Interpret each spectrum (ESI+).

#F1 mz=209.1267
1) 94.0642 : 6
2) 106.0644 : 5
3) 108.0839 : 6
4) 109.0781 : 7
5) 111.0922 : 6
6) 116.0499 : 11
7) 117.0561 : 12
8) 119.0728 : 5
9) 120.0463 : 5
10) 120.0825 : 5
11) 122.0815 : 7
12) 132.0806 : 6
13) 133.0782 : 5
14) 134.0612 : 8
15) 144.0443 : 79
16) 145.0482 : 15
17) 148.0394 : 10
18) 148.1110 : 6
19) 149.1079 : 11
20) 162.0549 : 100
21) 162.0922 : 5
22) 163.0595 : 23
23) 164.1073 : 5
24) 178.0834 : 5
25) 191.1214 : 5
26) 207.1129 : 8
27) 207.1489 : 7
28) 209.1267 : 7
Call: Fragments with one fitting formula: 122.0815 C4H12NO3+. Retention time: 0.8 min.

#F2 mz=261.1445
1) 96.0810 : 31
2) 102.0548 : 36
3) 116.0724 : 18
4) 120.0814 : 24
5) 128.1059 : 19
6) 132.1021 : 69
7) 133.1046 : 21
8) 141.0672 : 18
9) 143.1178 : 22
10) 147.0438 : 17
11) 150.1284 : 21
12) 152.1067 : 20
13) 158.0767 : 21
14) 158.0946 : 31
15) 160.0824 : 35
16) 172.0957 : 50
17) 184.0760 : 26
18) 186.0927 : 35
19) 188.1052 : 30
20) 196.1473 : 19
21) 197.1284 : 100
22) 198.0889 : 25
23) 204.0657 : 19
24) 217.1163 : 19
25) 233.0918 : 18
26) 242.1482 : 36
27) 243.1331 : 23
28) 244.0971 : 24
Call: C11H21N2O5+; most likely C11H20N2O5 as [M+H]+. No structure assigned. This scan alone may not settle the call. (p = 0.84). Retention time: 0.7 min.
Peak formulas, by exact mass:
96.0810 = C6H10N+
102.0548 = C4H8NO2+
116.0724 = C5H10NO2+
120.0814 = C8H10N+
128.1059 = C7H14NO+
132.1021 = C6H14NO2+
141.0672 = C6H9N2O2+
143.1178 = C7H15N2O+
147.0438 = C9H7O2+
150.1284 = C10H16N+
152.1067 = C9H14NO+
197.1284 = C10H17N2O2+ (CH2O2 + H2O lost)
243.1331 = C11H19N2O4+ (H2O lost)
Structure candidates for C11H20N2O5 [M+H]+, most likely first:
Glu-Leu, CC(C)CC(NC(=O)C(N)CCC(=O)O)C(=O)O (8%)
glutamylisoleucine, CCC(C)C(NC(=O)C(N)CCC(=O)O)C(=O)O (5%)
something else (87%)

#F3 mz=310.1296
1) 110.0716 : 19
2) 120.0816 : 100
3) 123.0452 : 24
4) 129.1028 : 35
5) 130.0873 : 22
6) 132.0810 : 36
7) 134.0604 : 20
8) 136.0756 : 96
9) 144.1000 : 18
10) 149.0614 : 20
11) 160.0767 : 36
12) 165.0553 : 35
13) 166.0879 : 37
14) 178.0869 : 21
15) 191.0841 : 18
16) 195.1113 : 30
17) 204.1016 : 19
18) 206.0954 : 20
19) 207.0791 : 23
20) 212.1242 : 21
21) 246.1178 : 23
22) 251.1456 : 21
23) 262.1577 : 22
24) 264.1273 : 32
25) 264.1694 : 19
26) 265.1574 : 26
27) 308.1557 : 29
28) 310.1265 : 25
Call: Tentative composition C15H20NO6+. (p = 0.80). Retention time: 0.5 min.
Peak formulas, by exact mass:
120.0816 = C8H10N+
123.0452 = C7H7O2+
130.0873 = C6H12NO2+
132.0810 = C9H10N+
134.0604 = C8H8NO+
136.0756 = C8H10NO+
149.0614 = C9H9O2+
160.0767 = C10H10NO+
165.0553 = C9H9O3+
166.0879 = C9H12NO2+
178.0869 = C10H12NO2+
204.1016 = C12H14NO2+
264.1273 = C14H18NO4+ (CH2O2 lost)

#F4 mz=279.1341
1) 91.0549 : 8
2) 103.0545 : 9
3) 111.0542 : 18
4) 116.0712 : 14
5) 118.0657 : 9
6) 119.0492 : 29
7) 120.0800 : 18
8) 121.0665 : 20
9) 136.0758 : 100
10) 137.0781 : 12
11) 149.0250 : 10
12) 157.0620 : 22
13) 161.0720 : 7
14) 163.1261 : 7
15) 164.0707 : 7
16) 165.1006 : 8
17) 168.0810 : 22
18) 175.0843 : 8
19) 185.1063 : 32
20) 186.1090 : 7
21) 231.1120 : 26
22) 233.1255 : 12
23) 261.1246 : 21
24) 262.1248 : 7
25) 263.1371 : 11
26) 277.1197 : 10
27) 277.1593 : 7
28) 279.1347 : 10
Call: Tentative composition C14H19N2O4+. (p = 0.66). Retention time: 0.8 min.
Peak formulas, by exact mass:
91.0549 = C7H7+
103.0545 = C8H7+
111.0542 = C5H7N2O+
116.0712 = C5H10NO2+
118.0657 = C8H8N+
119.0492 = C8H7O+
120.0800 = C8H10N+
121.0665 = C8H9O+
136.0758 = C8H10NO+
149.0250 = C8H5O3+
157.0620 = C6H9N2O3+
161.0720 = C9H9N2O+
164.0707 = C9H10NO2+
168.0810 = C12H10N+
231.1120 = C13H15N2O2+ (CH4O2 lost)
261.1246 = C14H17N2O3+ (H2O lost)
279.1347 = C14H19N2O4+ precursor

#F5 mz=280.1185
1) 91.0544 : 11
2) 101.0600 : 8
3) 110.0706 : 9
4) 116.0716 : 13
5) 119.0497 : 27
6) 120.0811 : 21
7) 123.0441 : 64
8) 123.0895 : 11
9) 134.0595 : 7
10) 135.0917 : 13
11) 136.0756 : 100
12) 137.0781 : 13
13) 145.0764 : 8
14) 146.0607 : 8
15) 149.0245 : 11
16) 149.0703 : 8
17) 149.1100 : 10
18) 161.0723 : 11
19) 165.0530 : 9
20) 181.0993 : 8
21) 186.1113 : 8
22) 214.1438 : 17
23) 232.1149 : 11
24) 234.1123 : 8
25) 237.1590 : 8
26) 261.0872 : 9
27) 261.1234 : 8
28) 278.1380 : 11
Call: C14H18NO5+; most likely C14H17NO5 as [M+H]+. No structure assigned. (p = 0.82). Retention time: 0.7 min.
Peak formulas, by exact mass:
91.0544 = C7H7+
101.0600 = C5H9O2+
116.0716 = C5H10NO2+
119.0497 = C8H7O+
120.0811 = C8H10N+
123.0441 = C7H7O2+
134.0595 = C8H8NO+
136.0756 = C8H10NO+
146.0607 = C9H8NO+
149.0245 = C8H5O3+
234.1123 = C13H16NO3+ (CH2O2 lost)

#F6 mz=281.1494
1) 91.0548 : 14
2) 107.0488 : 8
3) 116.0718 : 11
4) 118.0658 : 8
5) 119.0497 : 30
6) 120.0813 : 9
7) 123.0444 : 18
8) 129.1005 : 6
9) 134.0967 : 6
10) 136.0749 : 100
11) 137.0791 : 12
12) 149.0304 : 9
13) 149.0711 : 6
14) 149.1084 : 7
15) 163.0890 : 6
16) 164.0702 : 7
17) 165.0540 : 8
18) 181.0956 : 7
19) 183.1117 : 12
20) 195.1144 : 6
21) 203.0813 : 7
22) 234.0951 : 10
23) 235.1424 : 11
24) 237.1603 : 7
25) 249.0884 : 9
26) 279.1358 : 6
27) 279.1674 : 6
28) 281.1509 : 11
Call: Tentative composition C14H21N2O4+. (p = 0.55). Retention time: 0.7 min.
Peak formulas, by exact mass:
91.0548 = C7H7+
107.0488 = C7H7O+
116.0718 = C5H10NO2+
118.0658 = C8H8N+
119.0497 = C8H7O+
120.0813 = C8H10N+
123.0444 = C7H7O2+
134.0967 = C9H12N+
136.0749 = C8H10NO+
149.0711 = C8H9N2O+
149.1084 = C9H13N2+
163.0890 = C9H11N2O+
164.0702 = C9H10NO2+
165.0540 = C9H9O3+
195.1144 = C10H15N2O2+ (C4H6O2 lost)
203.0813 = C11H11N2O2+ (C3H10O2 lost)
237.1603 = C13H21N2O2+ (CO2 lost)
281.1509 = C14H21N2O4+ precursor
Structure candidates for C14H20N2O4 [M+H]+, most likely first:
2-(butylcarbamoylamino)-3-(4-hydroxyphenyl)propanoic acid, CCCCNC(=O)NC(Cc1ccc(O)cc1)C(=O)O (14%)
Tyrosyl-Valine, CC(C)C(NC(=O)C(N)Cc1ccc(O)cc1)C(=O)O (3%)
something else (83%)

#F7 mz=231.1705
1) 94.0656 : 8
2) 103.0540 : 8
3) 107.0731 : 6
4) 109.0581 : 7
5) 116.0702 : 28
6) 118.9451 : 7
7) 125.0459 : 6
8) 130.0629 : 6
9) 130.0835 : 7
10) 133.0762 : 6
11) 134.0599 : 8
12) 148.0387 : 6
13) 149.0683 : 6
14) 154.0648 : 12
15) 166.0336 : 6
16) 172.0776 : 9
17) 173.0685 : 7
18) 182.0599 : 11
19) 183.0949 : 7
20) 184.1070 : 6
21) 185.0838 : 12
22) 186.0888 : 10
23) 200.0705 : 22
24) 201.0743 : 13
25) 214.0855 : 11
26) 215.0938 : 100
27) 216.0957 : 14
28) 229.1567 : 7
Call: Tentative composition C11H23N2O3+. This scan alone may not settle the call. Much of the strong signal is not assigned to this ion. Retention time: 0.7 min.

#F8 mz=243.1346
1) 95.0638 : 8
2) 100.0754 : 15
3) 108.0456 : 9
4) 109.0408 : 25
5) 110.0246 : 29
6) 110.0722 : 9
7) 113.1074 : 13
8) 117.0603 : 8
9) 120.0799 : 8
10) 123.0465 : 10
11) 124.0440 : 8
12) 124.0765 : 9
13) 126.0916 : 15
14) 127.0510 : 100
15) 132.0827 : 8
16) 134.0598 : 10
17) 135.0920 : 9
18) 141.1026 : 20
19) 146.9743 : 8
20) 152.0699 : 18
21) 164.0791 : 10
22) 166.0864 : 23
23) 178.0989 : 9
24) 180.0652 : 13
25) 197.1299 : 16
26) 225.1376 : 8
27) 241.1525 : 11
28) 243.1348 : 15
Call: Tentative composition C11H19N2O4+. (p = 0.53). Retention time: 0.6 min.
Peak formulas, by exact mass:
100.0754 = C5H10NO+
108.0456 = C6H6NO+
109.0408 = C5H5N2O+
110.0246 = C5H4NO2+
113.1074 = C6H13N2+
120.0799 = C8H10N+
123.0465 = C7H7O2+
124.0765 = C7H10NO+
126.0916 = C7H12NO+
127.0510 = C5H7N2O2+
132.0827 = C9H10N+
134.0598 = C8H8NO+
135.0920 = C8H11N2+
141.1026 = C7H13N2O+
152.0699 = C8H10NO2+ (C3H9NO2 lost)
166.0864 = C9H12NO2+ (C2H7NO2 lost)
180.0652 = C9H10NO3+ (C2H9NO lost)
197.1299 = C10H17N2O2+ (CH2O2 lost)
243.1348 = C11H19N2O4+ precursor

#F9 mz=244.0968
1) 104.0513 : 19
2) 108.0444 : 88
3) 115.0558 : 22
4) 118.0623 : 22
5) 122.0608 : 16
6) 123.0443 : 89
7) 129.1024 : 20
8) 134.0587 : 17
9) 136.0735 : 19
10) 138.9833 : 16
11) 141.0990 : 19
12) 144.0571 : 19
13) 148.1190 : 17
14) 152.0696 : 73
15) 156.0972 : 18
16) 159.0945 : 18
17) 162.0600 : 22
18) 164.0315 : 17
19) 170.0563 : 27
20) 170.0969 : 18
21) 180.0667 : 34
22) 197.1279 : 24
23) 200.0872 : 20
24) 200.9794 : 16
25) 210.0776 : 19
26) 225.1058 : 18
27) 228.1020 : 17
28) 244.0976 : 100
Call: Losses from the precursor: C2H2O3 to 170.0969. Retention time: 0.8 min.

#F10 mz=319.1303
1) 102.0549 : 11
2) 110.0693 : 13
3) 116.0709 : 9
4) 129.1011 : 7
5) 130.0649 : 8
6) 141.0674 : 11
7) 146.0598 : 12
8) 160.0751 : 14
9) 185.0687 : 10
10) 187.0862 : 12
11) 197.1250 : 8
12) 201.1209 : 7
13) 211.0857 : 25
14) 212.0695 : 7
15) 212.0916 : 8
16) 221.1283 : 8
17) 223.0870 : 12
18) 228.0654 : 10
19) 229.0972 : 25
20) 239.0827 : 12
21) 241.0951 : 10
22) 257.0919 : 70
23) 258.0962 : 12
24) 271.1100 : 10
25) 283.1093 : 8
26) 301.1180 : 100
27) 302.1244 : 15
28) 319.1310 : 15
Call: C16H19N2O5+; most likely C16H18N2O5 as [M+H]+. No structure assigned. (p = 0.78). Retention time: 0.8 min.
Peak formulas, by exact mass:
102.0549 = C4H8NO2+
116.0709 = C5H10NO2+
129.1011 = C6H13N2O+
130.0649 = C9H8N+
141.0674 = C6H9N2O2+
146.0598 = C9H8NO+
160.0751 = C10H10NO+
187.0862 = C11H11N2O+
221.1283 = C12H17N2O2+ (C4H2O3 lost)
223.0870 = C14H11N2O+ (C2H8O4 lost)
228.0654 = C13H10NO3+ (C3H9NO2 lost)
229.0972 = C13H13N2O2+ (C3H6O3 lost)
239.0827 = C14H11N2O2+ (C2H8O3 lost)
257.0919 = C14H13N2O3+ (C2H6O2 lost)
271.1100 = C15H15N2O3+ (CH4O2 lost)
283.1093 = C16H15N2O3+ (2 H2O lost)
301.1180 = C16H17N2O4+ (H2O lost)
319.1310 = C16H19N2O5+ precursor

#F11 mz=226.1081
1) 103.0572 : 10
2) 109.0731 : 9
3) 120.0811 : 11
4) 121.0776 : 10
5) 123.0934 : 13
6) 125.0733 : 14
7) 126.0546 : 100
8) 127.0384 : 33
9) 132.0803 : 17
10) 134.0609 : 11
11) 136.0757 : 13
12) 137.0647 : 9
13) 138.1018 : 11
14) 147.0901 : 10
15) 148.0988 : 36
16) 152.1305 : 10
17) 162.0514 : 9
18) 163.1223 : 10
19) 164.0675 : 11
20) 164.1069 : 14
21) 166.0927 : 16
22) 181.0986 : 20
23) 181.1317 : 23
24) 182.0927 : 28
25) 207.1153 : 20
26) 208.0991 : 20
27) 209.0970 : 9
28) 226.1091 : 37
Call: C11H16NO4+; most likely C11H15NO4 as [M+H]+. No structure assigned. This scan alone may not settle the call. (p = 0.75). Retention time: 0.7 min.
Peak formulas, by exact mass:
120.0811 = C8H10N+
126.0546 = C6H8NO2+
127.0384 = C6H7O3+ (C5H9NO lost)
132.0803 = C9H10N+ (C2H6O4 lost)
134.0609 = C8H8NO+ (C3H8O3 lost)
136.0757 = C8H10NO+ (C3H6O3 lost)
164.1069 = C10H14NO+ (CH2O3 lost)
208.0991 = C11H14NO3+ (H2O lost)
226.1091 = C11H16NO4+ precursor

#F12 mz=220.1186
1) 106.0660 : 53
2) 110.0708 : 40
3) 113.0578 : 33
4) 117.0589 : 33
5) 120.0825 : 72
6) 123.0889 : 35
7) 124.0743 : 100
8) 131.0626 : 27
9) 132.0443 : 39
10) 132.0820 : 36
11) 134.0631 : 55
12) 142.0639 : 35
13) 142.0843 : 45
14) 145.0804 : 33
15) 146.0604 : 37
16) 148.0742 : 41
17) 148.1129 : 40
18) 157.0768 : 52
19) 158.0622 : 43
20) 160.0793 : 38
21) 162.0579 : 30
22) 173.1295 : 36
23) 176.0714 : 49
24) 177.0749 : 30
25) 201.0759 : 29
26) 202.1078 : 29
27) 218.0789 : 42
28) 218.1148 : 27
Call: Losses from the precursor: H2O to 202.1078. Retention time: 0.6 min.

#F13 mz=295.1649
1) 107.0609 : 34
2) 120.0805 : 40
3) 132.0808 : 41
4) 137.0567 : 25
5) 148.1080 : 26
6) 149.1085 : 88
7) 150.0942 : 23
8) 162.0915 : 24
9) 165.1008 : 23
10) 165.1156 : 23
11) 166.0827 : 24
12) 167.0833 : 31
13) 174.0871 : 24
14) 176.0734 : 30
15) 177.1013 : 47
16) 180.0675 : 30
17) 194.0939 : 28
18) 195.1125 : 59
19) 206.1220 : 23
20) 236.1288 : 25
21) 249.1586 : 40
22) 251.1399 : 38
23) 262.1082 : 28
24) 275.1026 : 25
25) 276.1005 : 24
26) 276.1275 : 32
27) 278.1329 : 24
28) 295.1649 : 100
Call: Losses from the precursor: CH2O2 to 249.1586. Tentative formulas, best first: C15H23N2O4+, score 0.30. Retention time: 0.8 min.

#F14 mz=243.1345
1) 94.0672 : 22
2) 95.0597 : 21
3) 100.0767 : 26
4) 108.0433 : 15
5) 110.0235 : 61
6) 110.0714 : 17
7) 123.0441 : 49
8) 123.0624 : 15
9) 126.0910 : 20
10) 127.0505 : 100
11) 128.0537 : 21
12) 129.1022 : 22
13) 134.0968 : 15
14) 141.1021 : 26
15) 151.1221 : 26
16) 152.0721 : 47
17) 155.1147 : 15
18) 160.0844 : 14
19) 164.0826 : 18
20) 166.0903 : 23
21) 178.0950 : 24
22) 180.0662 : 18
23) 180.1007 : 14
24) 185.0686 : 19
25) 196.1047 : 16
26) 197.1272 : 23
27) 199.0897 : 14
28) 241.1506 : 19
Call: Tentative composition C11H19N2O4+. This scan alone may not settle the call. (p = 0.67). Retention time: 0.6 min.
Peak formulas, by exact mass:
94.0672 = C6H8N+
95.0597 = C5H7N2+
100.0767 = C5H10NO+
108.0433 = C6H6NO+
110.0235 = C5H4NO2+
123.0441 = C7H7O2+
126.0910 = C7H12NO+
127.0505 = C5H7N2O2+
129.1022 = C6H13N2O+
134.0968 = C9H12N+
141.1021 = C7H13N2O+
151.1221 = C9H15N2+ (C2H4O4 lost)
152.0721 = C8H10NO2+ (C3H9NO2 lost)
180.0662 = C9H10NO3+ (C2H9NO lost)

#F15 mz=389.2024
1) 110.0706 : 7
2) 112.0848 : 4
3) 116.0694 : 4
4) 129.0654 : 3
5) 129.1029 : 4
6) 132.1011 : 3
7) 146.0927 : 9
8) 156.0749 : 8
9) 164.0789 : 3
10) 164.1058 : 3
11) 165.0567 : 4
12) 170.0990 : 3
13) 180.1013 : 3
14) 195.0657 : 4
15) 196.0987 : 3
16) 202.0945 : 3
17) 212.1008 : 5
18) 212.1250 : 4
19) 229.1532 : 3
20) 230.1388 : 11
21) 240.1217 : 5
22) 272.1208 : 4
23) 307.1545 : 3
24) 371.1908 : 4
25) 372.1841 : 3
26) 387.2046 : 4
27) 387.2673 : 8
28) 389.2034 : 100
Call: Losses from the precursor: H2O to 371.1908. Fragments with one fitting formula: 116.0694 C5H10NO2+. Retention time: 0.7 min.

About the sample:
Listed for the study as a whole: Homo sapiens, Rattus norvegicus
Acquired on: maXis
Preparation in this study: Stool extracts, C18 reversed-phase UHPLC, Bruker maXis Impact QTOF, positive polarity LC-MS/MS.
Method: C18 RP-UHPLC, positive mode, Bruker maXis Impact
Material: stool
Study: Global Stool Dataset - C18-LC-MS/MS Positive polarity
